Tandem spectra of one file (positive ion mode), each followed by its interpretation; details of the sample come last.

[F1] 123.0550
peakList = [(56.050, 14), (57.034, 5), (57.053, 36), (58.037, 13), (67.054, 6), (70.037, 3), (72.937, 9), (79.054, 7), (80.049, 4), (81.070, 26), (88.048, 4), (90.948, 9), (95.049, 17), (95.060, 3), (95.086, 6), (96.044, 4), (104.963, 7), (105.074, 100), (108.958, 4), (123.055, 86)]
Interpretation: The ion is C6H7N2O+. A better scan would help confirm this. RT 3.2 min.

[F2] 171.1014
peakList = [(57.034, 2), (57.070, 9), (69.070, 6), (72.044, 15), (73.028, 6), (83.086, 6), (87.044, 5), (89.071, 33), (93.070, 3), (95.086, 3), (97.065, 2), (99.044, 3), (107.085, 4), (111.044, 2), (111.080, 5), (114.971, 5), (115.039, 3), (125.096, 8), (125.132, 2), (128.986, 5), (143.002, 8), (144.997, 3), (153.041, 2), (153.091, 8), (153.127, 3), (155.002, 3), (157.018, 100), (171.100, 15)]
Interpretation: Fragments with one fitting formula: 87.044 C4H7O2+, 83.086 C6H11+, 73.028 C3H5O2+, 69.070 C5H9+, 57.070 C4H9+. RT 3.2 min.

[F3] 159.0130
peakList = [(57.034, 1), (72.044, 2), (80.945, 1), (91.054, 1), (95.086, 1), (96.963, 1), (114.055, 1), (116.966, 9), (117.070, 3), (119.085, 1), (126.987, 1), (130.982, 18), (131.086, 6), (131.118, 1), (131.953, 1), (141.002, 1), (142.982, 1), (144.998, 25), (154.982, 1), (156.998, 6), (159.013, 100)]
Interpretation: Neutral losses: C2H4 to 130.982, C3H6 to 116.966. RT 3.2 min.

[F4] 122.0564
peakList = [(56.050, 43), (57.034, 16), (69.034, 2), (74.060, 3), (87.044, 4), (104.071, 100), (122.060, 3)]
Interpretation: Fragments with one fitting formula: 57.034 C3H5O+, 56.050 C3H6N+. RT 3.2 min.

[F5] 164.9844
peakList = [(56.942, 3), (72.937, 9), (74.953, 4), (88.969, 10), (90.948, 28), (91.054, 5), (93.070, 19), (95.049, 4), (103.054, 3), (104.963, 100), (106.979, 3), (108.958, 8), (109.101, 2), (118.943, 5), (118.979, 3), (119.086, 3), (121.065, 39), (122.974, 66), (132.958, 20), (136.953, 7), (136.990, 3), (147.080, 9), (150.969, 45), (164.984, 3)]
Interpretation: Probably not a sample metabolite as such: iron adduct ion, FeC3H9O4+. RT 3.2 min.

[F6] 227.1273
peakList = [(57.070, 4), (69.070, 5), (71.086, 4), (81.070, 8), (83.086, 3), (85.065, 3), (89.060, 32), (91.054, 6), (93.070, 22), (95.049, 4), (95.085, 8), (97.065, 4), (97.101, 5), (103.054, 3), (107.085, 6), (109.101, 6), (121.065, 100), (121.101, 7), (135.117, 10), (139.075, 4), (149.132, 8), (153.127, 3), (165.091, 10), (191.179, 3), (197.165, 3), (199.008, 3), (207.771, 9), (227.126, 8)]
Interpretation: Ion C12H19O4+, likely [M+H]+ of C12H18O4; structure open. RT 3.2 min.
Fragment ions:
- 227.126 C12H19O4+ (precursor)
- 165.091 C10H13O2+ loss of C2H6O2
- 149.132 C11H17+ loss of CH2O4
- 135.117 C10H15+ loss of C2H4O4
- 121.101 C9H13+ loss of C3H6O4
- 121.065 C8H9O+ loss of C4H10O3
- 109.101 C8H13+ loss of C4H6O4
- 107.085 C8H11+ loss of C4H8O4
- 97.101 C7H13+ loss of C5H6O4
- 97.065 C6H9O+ loss of C6H10O3
- 95.085 C7H11+ loss of C5H8O4
- 95.049 C6H7O+ loss of C6H12O3
- 93.070 C7H9+ loss of C5H10O4
- 91.054 C7H7+ loss of C5H12O4
- 89.060 C4H9O2+ loss of C8H10O2
- 81.070 C6H9+ loss of C6H10O4
- 71.086 C5H11+ loss of C7H8O4
- 69.070 C5H9+ loss of C7H10O4
- 57.070 C4H9+ loss of C8H10O4
Candidates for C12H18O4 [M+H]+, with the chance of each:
- 2-[2-(2-phenoxyethoxy)ethoxy]ethanol, OCCOCCOCCOc1ccccc1 (0.42)
- none of these (0.58)

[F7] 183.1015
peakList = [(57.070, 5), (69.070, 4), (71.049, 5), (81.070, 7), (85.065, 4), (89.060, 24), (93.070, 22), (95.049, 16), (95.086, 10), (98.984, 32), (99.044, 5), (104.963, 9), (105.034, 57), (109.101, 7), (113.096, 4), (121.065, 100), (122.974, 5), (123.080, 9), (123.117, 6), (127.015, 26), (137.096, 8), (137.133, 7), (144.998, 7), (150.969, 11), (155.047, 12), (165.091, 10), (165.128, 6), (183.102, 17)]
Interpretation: Ion C10H15O3+, likely [M+H]+ of C10H14O3; structure open. RT 3.3 min.
Fragment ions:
- 183.102 C10H15O3+ (precursor)
- 165.091 C10H13O2+ loss of H2O
- 137.096 C9H13O+ loss of CH2O2
- 123.080 C8H11O+ loss of C2H4O2
- 121.065 C8H9O+ loss of C2H6O2
- 109.101 C8H13+ loss of C2H2O3
- 105.034 C7H5O+ loss of C3H10O2
- 99.044 C5H7O2+ loss of C5H8O
- 95.086 C7H11+ loss of C3H4O3
- 95.049 C6H7O+ loss of C4H8O2
- 93.070 C7H9+ loss of C3H6O3
- 89.060 C4H9O2+ loss of C6H6O
- 81.070 C6H9+ loss of C4H6O3
- 71.049 C4H7O+ loss of C6H8O2
- 69.070 C5H9+ loss of C5H6O3
- 57.070 C4H9+ loss of C6H6O3
Candidates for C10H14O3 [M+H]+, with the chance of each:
- 2-(2-phenoxyethoxy)ethanol, OCCOCCOc1ccccc1 (0.23)
- none of these (0.77)

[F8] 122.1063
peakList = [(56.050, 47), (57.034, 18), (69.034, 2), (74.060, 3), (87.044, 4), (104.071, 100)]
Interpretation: No annotation. RT 3.3 min.

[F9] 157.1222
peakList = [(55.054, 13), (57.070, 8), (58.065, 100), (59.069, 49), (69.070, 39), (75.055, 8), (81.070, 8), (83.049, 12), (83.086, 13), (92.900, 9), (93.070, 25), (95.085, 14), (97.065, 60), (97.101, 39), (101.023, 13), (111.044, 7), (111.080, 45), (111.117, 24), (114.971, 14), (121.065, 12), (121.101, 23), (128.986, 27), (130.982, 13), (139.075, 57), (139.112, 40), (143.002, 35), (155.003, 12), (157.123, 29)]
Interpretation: Ion C9H17O2+, likely [M+H]+ of C9H16O2; structure open. RT 3.3 min.
Fragment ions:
- 157.123 C9H17O2+ (precursor)
- 139.112 C9H15O+ loss of H2O
- 121.101 C9H13+ loss of 2 H2O
- 111.117 C8H15+ loss of CH2O2
- 111.080 C7H11O+ loss of C2H6O
- 97.101 C7H13+ loss of C2H4O2
- 97.065 C6H9O+ loss of C3H8O
- 95.085 C7H11+ loss of C2H6O2
- 93.070 C7H9+ loss of C2H8O2
- 83.086 C6H11+ loss of C3H6O2
- 83.049 C5H7O+ loss of C4H10O
- 81.070 C6H9+ loss of C3H8O2
- 69.070 C5H9+ loss of C4H8O2
- 57.070 C4H9+ loss of C5H8O2
- 55.054 C4H7+ loss of C5H10O2

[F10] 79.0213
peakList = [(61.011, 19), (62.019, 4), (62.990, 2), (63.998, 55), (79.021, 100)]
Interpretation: Dimethyl sulfoxide, C[S+](C)[O-]; C2H6OS, [M+H]+. No standard was run. RT 3.3 min.
Fragment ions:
- 79.021 C2H7OS+ (precursor)
- 61.011 C2H5S+ loss of H2O
Candidates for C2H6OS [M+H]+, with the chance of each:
- Dimethyl sulfoxide, C[S+](C)[O-] (0.90)
- none of these (0.10)

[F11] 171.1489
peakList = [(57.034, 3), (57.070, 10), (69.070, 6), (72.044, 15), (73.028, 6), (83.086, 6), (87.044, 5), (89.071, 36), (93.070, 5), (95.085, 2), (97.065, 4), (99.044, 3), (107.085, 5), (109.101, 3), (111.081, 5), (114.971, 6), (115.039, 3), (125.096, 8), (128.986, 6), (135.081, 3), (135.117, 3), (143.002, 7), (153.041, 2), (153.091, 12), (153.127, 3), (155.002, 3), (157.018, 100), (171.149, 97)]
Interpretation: Ion formula probably C9H19N2O+. RT 3.3 min.

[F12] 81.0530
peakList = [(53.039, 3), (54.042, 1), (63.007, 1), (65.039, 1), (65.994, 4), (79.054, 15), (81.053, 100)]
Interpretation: Ion formula probably C5H6N+. What was isolated is the M+1 isotope of that ion. RT 3.3 min.

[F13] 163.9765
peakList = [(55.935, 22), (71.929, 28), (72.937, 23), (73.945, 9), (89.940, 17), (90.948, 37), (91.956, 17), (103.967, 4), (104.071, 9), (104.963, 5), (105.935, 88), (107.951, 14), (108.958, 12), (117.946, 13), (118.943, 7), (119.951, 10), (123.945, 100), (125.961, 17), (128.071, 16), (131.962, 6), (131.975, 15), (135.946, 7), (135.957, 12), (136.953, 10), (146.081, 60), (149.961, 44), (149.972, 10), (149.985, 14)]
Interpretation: Reads as inorganic or metal-containing ion. RT 3.3 min.

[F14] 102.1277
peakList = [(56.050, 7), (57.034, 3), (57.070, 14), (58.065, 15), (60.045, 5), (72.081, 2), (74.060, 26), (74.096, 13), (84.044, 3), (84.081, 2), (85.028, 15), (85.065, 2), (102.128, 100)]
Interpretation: The ion is C6H16N+. RT 3.3 min.

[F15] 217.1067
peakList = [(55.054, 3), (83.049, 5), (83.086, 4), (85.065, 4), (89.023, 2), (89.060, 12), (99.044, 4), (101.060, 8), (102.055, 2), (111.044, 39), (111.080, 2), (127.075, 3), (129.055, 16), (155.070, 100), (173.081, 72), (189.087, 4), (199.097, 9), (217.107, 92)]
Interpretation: [M+H]+ of C10H16O5; a weak lead is Lactone G (AA-DEG), O=C1CCCCC(=O)OCCOCCO1 or something close to it. RT 3.4 min.
Fragment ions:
- 217.107 C10H17O5+ (precursor)
- 199.097 C10H15O4+ loss of H2O
- 173.081 C8H13O4+ loss of C2H4O
- 155.070 C8H11O3+ loss of C2H6O2
- 129.055 C6H9O3+ loss of C4H8O2
- 111.044 C6H7O2+ loss of C4H10O3
- 101.060 C5H9O2+ loss of C5H8O3
- 89.060 C4H9O2+ loss of C6H8O3
- 85.065 C5H9O+ loss of C5H8O4
- 83.049 C5H7O+ loss of C5H10O4
Candidates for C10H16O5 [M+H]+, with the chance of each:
- Lactone G (AA-DEG), O=C1CCCCC(=O)OCCOCCO1 (0.47)
- none of these (0.53)

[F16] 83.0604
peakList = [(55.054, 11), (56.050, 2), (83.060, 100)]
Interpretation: Ion C4H7N2+, likely [M+H]+ of C4H6N2; structure open. RT 3.4 min.

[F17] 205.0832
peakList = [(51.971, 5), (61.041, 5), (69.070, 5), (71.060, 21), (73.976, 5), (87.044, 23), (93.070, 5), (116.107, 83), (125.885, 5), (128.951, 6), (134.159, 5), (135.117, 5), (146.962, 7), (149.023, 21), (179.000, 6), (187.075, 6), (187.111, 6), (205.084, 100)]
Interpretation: The ion is C10H14NaO3+. Another ion of the same compound would help confirm this. RT 3.4 min.

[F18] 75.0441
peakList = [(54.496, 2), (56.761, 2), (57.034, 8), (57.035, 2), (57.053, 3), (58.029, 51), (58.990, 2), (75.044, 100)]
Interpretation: Ion C3H7O2+, likely [M+H]+ of C3H6O2; structure open. RT 3.4 min.

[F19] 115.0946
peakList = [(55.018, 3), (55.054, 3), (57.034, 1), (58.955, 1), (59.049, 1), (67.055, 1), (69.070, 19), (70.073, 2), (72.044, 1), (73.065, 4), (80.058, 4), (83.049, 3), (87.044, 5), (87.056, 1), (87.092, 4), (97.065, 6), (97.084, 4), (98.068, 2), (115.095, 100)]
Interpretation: Neutral losses: H2O to 97.084, H2O + NH3 to 80.058. RT 3.4 min.

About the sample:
Mass spectrometer: Q Exactive HF
Sample: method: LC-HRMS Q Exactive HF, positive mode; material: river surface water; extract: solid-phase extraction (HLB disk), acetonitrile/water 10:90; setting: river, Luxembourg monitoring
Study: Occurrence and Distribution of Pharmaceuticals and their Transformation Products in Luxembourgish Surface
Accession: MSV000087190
